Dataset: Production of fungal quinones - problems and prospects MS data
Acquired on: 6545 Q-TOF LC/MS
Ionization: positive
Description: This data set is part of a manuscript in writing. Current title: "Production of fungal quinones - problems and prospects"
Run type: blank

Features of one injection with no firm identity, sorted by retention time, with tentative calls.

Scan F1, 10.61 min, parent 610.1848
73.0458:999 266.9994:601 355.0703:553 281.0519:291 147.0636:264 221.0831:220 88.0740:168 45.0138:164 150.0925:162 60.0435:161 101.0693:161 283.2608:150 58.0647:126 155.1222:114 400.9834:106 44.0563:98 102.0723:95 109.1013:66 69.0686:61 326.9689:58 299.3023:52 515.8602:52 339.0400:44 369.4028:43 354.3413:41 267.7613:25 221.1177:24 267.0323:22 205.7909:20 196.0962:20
By mass alone: 109.1013 C8H13+, 60.0435 C2H6NO+, 58.0647 C3H8N+. No formula scored well. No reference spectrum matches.

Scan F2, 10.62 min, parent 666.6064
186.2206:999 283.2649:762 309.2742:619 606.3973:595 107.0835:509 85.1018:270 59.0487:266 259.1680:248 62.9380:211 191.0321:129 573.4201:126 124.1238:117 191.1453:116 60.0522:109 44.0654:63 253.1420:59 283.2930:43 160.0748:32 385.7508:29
Tentative composition C41H80NO5+.

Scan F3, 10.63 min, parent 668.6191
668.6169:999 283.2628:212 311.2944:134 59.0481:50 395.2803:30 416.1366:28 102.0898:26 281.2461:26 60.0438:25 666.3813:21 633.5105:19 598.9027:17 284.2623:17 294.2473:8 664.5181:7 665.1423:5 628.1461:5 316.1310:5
Tentative composition C41H82NO5+.
Assigned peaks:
- 59.0481 = C3H7O+
- 281.2461 = C18H33O2+
- 283.2628 = C18H35O2+
- 311.2944 = C20H39O2+
- 668.6169 = C41H82NO5+ (precursor)

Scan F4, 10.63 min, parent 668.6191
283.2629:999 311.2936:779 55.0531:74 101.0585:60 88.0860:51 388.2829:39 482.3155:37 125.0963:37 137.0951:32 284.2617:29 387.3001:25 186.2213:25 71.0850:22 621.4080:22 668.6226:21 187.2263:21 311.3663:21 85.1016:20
Tentative composition C41H82NO5+.
Assigned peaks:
- 55.0531 = C4H7+
- 101.0585 = C5H9O2+
- 283.2629 = C18H35O2+
- 311.2936 = C20H39O2+
- 668.6226 = C41H82NO5+ (precursor)

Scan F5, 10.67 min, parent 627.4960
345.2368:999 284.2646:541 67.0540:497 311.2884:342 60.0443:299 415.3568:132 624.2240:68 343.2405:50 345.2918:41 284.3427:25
By mass alone: 67.0540 C5H7+, 60.0443 C2H6NO+. No formula scored well. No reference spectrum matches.

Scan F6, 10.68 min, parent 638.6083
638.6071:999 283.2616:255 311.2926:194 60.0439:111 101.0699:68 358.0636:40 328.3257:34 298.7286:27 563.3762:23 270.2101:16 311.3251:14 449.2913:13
Tentative composition C40H80NO4+. This scan alone may not settle the call. Estimated probability 0.89.
Assigned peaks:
- 283.2616 = C18H35O2+
- 311.2926 = C20H39O2+
- 638.6071 = C40H80NO4+ (precursor)

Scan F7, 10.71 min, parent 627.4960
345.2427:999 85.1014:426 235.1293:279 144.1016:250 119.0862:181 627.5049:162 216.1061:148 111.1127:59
By mass alone: 144.1016 C7H14NO2+, 85.1014 C6H13+. No formula scored well. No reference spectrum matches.

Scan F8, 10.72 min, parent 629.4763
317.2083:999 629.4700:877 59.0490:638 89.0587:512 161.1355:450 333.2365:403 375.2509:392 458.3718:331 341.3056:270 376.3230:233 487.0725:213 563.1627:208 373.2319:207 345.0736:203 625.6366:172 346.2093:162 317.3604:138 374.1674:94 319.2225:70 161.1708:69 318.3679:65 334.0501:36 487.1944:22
By mass alone: 89.0587 C4H9O2+, 59.0490 C3H7O+. Often a marker: 89.0587 (polyethylene glycol unit); isomers are possible. No formula scored well. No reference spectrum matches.

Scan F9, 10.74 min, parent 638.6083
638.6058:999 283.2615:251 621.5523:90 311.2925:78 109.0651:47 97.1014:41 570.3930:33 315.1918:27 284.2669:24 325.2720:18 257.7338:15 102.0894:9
Ion formula C40H80NO4+; adduct and structure open. This scan alone may not settle the call. Estimated probability 0.93.
Assigned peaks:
- 97.1014 = C7H13+
- 109.0651 = C7H9O+
- 283.2615 = C18H35O2+
- 311.2925 = C20H39O2+
- 325.2720 = C20H37O3+
- 638.6058 = C40H80NO4+ (precursor)
Possible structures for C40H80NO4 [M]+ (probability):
- CCCCCCCCCCCCCCCCCC(=O)OCC[N+](C)(C)CCOC(=O)CCCCCCCCCCCCCCC (30%)
- not listed (70%)

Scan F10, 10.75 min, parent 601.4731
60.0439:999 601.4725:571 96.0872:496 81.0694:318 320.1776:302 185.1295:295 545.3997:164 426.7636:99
By mass alone: 81.0694 C6H9+, 60.0439 C2H6NO+. No formula scored well. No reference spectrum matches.

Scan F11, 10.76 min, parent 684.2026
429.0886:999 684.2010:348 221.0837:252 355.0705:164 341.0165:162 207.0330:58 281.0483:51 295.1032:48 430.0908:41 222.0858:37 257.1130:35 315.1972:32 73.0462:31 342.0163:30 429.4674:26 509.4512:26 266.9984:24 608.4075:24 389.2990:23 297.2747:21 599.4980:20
Likely siloxane background ion. Estimated probability 0.95.

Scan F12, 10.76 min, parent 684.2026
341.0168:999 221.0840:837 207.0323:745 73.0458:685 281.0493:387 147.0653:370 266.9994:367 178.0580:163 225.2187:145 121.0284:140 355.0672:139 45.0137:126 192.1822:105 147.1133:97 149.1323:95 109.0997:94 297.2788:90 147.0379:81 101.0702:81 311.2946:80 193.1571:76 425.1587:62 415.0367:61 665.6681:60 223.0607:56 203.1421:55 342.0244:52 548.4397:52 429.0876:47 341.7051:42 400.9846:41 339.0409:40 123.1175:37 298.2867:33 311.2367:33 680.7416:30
By mass alone: 149.1323 C11H17+, 101.0702 C4H9N2O+. No formula scored well. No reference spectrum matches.

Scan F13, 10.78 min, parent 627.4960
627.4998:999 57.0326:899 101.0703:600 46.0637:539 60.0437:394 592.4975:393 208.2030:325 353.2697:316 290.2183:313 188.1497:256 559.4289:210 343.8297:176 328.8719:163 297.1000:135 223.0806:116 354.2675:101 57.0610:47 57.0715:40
Neutral losses: C5H8 to 559.4289. By mass alone: 101.0703 C4H9N2O+, 60.0437 C2H6NO+, 57.0326 C3H5O+. No formula scored well. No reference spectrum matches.

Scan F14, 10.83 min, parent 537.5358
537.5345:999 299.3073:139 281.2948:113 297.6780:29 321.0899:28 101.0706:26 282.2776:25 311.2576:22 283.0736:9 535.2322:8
Ion formula C34H69N2O2+; adduct and structure open. This scan alone may not settle the call.

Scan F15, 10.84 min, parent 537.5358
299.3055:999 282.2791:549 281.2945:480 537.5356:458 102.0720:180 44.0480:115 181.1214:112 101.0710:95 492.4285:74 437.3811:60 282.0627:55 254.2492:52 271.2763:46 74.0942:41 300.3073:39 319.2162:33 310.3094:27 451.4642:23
Tentatively N-[2-(hexadecanoylamino)ethyl]hexadecanamide, CCCCCCCCCCCCCCCC(=O)NCCNC(=O)CCCCCCCCCCCCCCC or a related isomer (C34H68N2O2, [M+H]+). Class: Fatty Acyls. Estimated probability 0.65.
Assigned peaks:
- 101.0710 = C4H9N2O+
- 181.1214 = C11H17O2+
- 281.2945 = C18H37N2+
- 282.2791 = C18H36NO+
- 299.3055 = C18H39N2O+
- 537.5356 = C34H69N2O2+ (precursor)
Possible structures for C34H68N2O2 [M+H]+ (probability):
- N-[2-(hexadecanoylamino)ethyl]hexadecanamide, CCCCCCCCCCCCCCCC(=O)NCCNC(=O)CCCCCCCCCCCCCCC (65%)
- not listed (35%)

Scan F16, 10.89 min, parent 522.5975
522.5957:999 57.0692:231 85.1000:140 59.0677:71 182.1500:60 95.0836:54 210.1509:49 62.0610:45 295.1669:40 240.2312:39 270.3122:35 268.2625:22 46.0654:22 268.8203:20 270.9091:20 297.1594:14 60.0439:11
Tentative composition C36H76N+. This scan alone may not settle the call.
